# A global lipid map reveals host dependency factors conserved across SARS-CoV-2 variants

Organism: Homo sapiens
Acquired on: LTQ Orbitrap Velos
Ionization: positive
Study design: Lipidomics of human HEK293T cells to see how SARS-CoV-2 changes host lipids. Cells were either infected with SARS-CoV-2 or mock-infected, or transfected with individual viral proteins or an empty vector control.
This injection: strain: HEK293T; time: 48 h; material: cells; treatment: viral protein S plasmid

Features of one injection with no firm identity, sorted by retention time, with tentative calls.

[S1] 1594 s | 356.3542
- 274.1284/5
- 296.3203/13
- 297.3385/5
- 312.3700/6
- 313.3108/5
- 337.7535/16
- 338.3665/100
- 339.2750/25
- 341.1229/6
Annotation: Tentative composition C22H46NO2+. Some main peaks are unassigned, so the spectrum may be mixed.

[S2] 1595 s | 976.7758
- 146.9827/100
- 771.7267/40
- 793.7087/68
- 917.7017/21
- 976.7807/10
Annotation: A weak lead: PC 48:2, C56H108NO8P, [M+Na]+. Estimated probability 0.61.
Peak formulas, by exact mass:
- 146.9827 C2H5NaO4P+
- 917.7017 C53H99NaO8P+ (C3H9N lost)
- 976.7807 C56H108NNaO8P+ (precursor)

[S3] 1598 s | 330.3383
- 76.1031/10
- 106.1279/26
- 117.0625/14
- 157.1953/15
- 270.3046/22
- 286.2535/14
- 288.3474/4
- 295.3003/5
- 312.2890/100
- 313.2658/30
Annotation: Ion formula C20H44NO2+; adduct and structure open. Some main peaks are unassigned, so the spectrum may be mixed.

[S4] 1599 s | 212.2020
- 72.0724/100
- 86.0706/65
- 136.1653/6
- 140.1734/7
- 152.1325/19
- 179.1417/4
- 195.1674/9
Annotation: Tentative composition C13H26NO+. Some main peaks are unassigned, so the spectrum may be mixed.

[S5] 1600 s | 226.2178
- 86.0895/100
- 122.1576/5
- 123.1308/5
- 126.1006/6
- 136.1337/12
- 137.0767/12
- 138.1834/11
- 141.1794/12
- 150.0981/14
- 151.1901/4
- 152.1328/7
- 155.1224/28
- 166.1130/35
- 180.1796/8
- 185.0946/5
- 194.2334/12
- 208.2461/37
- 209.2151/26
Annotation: Tentative composition C14H28NO+. This scan alone may not settle the call. Some main peaks are unassigned, so the spectrum may be mixed.

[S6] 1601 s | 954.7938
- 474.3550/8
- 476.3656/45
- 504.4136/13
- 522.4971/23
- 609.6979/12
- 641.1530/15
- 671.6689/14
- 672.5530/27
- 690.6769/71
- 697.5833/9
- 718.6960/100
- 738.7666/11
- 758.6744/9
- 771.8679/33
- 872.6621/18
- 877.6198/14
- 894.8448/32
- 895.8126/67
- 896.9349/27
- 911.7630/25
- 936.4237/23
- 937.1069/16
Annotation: Tentative composition C56H109NO8P+. This ion alone may not settle the call.

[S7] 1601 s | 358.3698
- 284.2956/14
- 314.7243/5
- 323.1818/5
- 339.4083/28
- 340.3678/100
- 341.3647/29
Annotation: Tentative composition C22H48NO2+.

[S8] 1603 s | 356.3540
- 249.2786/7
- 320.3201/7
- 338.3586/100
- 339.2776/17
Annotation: Ion formula C22H46NO2+; adduct and structure open. This scan alone may not settle the call. Some main peaks are unassigned, so the spectrum may be mixed.

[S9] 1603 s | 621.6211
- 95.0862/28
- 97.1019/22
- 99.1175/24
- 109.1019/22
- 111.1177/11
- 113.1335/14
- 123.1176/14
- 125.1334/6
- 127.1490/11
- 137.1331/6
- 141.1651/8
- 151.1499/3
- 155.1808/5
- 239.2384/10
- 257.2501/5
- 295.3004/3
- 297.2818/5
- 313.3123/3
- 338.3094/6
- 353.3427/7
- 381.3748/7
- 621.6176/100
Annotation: Candidate ion formulas, none certain: C41H81O3+ (score 0.84, explains 89%). The first would be C41H80O3 as [M+H]+. If C41H81O3+: fragment formulas: 381.3748 C25H49O2+, 353.3427 C23H45O2+, 313.3123 C20H41O2+, 295.3004 C20H39O+, 239.2384 C16H31O+, 155.1808 C11H23+, 151.1499 C11H19+, 141.1651 C10H21+, 137.1331 C10H17+, 127.1490 C9H19+, 125.1334 C9H17+, 123.1176 C9H15+, 113.1335 C8H17+, 111.1177 C8H15+, 109.1019 C8H13+, 99.1175 C7H15+, 97.1019 C7H13+, 95.0862 C7H11+.

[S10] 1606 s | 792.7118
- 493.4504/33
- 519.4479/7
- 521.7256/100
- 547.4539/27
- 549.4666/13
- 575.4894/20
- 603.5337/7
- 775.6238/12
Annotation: Tentative composition C49H94NO6+. Some main peaks are unassigned, so the spectrum may be mixed.

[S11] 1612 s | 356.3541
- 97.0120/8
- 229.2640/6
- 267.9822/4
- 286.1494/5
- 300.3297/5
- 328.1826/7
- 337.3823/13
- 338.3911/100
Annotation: Ion formula C22H46NO2+; adduct and structure open. Some main peaks are unassigned, so the spectrum may be mixed.

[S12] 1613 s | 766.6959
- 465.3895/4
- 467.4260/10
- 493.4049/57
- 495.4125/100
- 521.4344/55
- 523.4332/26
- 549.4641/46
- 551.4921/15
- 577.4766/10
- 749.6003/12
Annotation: Ion formula C47H92NO6+; adduct and structure open. This scan alone may not settle the call. Some main peaks are unassigned, so the spectrum may be mixed.

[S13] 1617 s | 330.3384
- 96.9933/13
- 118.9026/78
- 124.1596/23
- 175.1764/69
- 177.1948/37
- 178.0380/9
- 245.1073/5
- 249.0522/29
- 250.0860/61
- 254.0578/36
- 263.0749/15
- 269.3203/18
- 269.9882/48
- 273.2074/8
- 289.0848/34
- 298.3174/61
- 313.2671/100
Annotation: Tentative composition C20H44NO2+. Some main peaks are unassigned, so the spectrum may be mixed.

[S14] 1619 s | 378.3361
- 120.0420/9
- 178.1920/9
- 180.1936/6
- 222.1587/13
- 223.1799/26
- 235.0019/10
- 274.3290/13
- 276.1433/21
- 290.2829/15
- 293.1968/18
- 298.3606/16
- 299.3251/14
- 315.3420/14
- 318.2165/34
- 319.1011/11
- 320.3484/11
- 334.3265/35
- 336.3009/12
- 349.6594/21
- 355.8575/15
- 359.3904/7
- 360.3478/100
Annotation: Ion formula C22H45NNaO2+; adduct and structure open. This ion alone may not settle the call. Some main peaks are unassigned, so the spectrum may be mixed.

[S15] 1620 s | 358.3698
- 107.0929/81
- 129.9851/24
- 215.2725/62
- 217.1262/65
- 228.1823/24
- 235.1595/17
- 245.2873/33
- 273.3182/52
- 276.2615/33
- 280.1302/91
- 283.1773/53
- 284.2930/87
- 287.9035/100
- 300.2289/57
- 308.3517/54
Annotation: Tentative composition C22H48NO2+.

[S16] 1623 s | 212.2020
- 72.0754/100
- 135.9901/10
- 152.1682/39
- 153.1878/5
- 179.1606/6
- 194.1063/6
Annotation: Tentative composition C13H26NO+. Some main peaks are unassigned, so the spectrum may be mixed.

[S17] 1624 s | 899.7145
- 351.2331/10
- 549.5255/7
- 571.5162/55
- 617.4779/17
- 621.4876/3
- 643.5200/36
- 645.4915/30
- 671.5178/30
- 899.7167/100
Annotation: Ion formula C57H96NaO6+; adduct and structure open. This scan alone may not settle the call.

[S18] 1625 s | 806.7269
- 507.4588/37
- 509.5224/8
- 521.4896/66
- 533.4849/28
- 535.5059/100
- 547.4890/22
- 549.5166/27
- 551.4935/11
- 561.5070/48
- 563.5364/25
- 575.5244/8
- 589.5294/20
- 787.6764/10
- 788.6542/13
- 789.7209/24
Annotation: Tentative composition C50H96NO6+.

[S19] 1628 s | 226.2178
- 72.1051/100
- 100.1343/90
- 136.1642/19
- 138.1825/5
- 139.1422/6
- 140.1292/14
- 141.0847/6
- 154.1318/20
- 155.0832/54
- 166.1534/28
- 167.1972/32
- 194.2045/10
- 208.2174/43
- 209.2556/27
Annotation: Tentative composition C14H28NO+. This scan alone may not settle the call. Some main peaks are unassigned, so the spectrum may be mixed.

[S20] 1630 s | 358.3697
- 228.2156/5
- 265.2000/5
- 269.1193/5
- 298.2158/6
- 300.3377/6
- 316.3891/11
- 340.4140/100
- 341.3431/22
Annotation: Ion formula C22H48NO2+; adduct and structure open.

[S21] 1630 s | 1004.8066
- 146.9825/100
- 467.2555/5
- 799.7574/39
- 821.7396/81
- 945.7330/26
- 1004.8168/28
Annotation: C58H112NNaO8P+; most likely C58H112NO8P as [M+Na]+. No structure assigned. Estimated probability 0.96.
Peak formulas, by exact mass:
- 146.9825 C2H5NaO4P+
- 467.2555 C23H41NaO6P+
- 945.7330 C55H103NaO8P+ (C3H9N lost)
- 1004.8168 C58H112NNaO8P+ (precursor)

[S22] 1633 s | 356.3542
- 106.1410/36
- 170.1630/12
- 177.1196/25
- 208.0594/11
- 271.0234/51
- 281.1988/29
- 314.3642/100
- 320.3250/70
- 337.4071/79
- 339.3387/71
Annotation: Tentative composition C22H46NO2+. Some main peaks are unassigned, so the spectrum may be mixed.
